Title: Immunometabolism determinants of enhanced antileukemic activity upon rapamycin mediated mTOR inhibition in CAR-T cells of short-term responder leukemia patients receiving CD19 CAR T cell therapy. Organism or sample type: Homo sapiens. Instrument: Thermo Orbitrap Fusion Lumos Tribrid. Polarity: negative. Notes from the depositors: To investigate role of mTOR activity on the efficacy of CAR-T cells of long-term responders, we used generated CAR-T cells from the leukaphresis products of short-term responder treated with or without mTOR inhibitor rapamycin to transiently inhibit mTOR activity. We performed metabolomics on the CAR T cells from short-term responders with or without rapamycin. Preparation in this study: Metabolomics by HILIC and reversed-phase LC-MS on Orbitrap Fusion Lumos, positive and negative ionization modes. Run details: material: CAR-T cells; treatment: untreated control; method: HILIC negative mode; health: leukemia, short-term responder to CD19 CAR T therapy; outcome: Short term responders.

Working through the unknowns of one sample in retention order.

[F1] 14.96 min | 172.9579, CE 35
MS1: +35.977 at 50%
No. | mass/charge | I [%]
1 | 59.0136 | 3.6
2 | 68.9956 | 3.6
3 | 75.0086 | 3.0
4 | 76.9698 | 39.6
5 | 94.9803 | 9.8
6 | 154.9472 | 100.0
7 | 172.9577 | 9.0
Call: Likely inorganic or metal-containing ion.

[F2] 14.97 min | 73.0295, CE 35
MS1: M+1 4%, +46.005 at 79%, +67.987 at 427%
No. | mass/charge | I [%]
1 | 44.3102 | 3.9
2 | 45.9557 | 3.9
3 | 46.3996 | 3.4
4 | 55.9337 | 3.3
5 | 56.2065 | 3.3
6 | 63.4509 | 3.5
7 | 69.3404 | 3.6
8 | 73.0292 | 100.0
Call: Ion formula C3H5O2-; adduct and structure open. This scan alone may not settle the call.

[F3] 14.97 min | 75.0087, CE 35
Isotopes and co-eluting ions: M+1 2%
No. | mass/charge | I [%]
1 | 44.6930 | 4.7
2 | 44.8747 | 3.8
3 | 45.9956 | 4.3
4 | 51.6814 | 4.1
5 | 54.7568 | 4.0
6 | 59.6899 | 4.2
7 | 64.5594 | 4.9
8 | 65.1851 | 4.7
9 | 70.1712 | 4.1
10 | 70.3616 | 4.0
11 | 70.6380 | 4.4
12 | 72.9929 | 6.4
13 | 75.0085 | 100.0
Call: Ion formula C2H3O3-; adduct and structure open. This scan alone may not settle the call.

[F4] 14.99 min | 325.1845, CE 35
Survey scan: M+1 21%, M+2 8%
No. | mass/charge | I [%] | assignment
1 | 59.0136 | 13.2 | C2H3O2-
2 | 76.8832 | 6.3 | 
3 | 78.9587 | 19.2 | 
4 | 102.9985 | 6.6 | 
5 | 161.0101 | 14.4 | 
6 | 183.0117 | 100.0 | C8H7O3S-
7 | 184.0192 | 16.1 | C8H8O3S-•
8 | 197.0273 | 15.6 | C9H9O3S-
9 | 198.0354 | 7.0 | 
10 | 255.2648 | 8.1 | 
11 | 274.1031 | 6.5 | 
12 | 325.1839 | 93.0 | precursor
Call: [M-H]- of C18H30O3S; a weak lead is 4-dodecan-6-ylbenzenesulfonic acid, CCCCCCC(CCCCC)c1ccc(S(=O)(=O)O)cc1 or something close to it. Class: Benzene and substituted derivatives.
Chance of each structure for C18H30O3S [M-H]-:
4-dodecan-3-ylbenzenesulfonic acid, CCCCCCCCCC(CC)c1ccc(S(=O)(=O)O)cc1 (30%)
4-dodecan-2-ylbenzenesulfonic acid, CCCCCCCCCCC(C)c1ccc(S(=O)(=O)O)cc1 (9%)
4-dodecan-6-ylbenzenesulfonic acid, CCCCCCC(CCCCC)c1ccc(S(=O)(=O)O)cc1 (3%)
4-(4,6,8-trimethylnonan-3-yl)benzenesulfonic acid, CCC(c1ccc(S(=O)(=O)O)cc1)C(C)CC(C)CC(C)C (3%)
not listed (55%)

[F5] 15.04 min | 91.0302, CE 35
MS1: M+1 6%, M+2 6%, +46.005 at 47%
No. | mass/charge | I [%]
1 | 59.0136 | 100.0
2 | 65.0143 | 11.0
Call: Ion formula C5H3N2-; adduct and structure open. This scan alone may not settle the call. Much of the strong signal is not assigned to this ion.

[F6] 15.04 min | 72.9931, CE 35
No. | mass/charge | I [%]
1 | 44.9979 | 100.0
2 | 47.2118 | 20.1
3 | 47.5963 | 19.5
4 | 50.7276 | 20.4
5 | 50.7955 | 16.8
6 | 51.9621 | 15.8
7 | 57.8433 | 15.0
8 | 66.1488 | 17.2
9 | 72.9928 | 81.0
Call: Ion formula C2HO3-; adduct and structure open. This scan alone may not settle the call. The spectrum may be mixed.

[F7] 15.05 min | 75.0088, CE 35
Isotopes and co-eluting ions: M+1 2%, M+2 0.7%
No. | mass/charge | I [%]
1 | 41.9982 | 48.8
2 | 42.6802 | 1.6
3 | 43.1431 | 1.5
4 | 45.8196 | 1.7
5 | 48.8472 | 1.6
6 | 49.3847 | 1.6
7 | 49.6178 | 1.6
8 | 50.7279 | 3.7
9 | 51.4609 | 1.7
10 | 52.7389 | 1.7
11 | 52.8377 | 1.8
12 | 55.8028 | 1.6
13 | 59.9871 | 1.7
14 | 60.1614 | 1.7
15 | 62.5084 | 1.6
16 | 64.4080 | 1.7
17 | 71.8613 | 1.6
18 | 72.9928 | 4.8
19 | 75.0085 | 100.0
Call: Ion formula C2H3O3-; adduct and structure open.

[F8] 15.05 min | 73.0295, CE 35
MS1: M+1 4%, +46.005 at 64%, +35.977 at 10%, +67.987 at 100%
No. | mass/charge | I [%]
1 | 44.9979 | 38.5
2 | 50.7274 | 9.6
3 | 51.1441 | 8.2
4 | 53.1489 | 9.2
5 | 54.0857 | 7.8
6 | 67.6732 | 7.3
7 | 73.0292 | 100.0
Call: Ion formula C3H5O2-; adduct and structure open. Possibly formed in the source.

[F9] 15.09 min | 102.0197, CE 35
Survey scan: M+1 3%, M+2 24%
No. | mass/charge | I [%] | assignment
1 | 41.9982 | 100.0 | CNO- (C2H4O2 lost)
2 | 59.0136 | 5.6 | C2H3O2- (HNCO lost)
Call: Ion formula C3H4NO3-; adduct and structure open.

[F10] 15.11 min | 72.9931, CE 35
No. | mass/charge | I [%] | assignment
1 | 44.8228 | 19.9 | 
2 | 44.9978 | 100.0 | CHO2- (CO lost)
3 | 49.4190 | 22.3 | 
4 | 52.4722 | 19.6 | 
5 | 58.7684 | 18.1 | 
6 | 61.1290 | 18.8 | 
7 | 72.9929 | 88.7 | precursor
Call: [M-H]- of C2H2O3; best candidate, uncertain: glyoxylate, O=CC(=O)O. This scan alone may not settle the call. The spectrum may be mixed.
Chance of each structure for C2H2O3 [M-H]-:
glyoxylate, O=CC(=O)O (58%)
3-hydroxyoxiran-2-one, O=C1OC1O (5%)
2,4-dioxabicyclo[1.1.0]butan-1-ol, OC12OC1O2 (5%)
dioxet-3-ol, Oc1coo1 (3%)
not listed (29%)

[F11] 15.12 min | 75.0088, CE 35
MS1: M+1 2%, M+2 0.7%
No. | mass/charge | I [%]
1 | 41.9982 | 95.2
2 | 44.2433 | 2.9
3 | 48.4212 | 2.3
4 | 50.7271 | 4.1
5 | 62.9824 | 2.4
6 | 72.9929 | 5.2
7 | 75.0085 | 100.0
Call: C2H3O3-; most likely C2H4O3 as [M-H]-. No structure assigned.

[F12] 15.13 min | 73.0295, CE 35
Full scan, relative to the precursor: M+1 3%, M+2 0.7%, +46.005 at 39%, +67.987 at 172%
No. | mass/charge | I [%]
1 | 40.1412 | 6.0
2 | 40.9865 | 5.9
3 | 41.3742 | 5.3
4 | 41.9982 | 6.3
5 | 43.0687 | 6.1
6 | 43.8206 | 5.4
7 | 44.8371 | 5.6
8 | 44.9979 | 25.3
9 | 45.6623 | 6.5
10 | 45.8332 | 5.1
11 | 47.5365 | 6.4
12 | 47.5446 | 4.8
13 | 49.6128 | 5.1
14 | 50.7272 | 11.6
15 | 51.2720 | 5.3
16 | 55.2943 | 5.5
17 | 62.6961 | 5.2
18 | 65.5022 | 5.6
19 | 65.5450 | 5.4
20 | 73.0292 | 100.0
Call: Ion formula C3H5O2-; adduct and structure open. Possibly formed in the source.

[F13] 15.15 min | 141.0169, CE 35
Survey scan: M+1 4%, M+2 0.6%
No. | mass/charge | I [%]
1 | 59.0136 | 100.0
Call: Reads as salt cluster ion (C4H6O4Na-).

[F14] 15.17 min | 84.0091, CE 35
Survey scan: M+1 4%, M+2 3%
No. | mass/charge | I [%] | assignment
1 | 40.0189 | 100.0 | C2H2N- (CO2 lost)
2 | 41.0142 | 7.0 | 
3 | 41.0223 | 3.2 | 
4 | 41.9982 | 4.6 | CNO- (C2H2O lost)
Call: [M-H]- of C3H3NO2; best candidate, uncertain: Cyanoacetic acid, N#CCC(=O)O. Class: Carboxylic acids and derivatives.
Chance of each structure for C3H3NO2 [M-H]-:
Cyanoacetic acid, N#CCC(=O)O (61%)
1H-azirine-2-carboxylic acid, O=C(O)C1=CN1 (18%)
not listed (21%)

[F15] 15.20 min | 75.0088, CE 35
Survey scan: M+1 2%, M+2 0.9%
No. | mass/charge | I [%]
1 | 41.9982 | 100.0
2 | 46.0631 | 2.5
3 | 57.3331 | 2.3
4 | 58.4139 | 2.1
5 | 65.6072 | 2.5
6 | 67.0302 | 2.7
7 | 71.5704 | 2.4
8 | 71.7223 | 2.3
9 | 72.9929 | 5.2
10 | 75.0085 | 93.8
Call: C2H3O3-; most likely C2H4O3 as [M-H]-. No structure assigned. Much of the strong signal is not assigned to this ion.

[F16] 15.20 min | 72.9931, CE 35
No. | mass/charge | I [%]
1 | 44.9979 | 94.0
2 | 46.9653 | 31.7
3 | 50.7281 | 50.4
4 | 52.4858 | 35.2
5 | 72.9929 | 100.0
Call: Ion formula C2HO3-; adduct and structure open. Possibly formed in the source. The spectrum may be mixed.
